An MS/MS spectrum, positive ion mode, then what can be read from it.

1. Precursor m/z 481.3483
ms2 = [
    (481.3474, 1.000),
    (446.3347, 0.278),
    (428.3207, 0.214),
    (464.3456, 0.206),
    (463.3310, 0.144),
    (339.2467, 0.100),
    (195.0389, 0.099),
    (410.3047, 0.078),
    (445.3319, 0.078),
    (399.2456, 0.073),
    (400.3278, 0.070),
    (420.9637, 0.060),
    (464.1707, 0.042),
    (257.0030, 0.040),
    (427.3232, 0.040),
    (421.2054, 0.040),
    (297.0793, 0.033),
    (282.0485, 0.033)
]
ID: Precursor loses 2 H2O to 445.3319. Formula: undetermined. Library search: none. tR 48 s.

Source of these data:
Organism or sample type: Homo sapiens
Material: fasted plasma
Method: positive mode QTOF
Clinical group: bipolar disorder (type I)
Dataset: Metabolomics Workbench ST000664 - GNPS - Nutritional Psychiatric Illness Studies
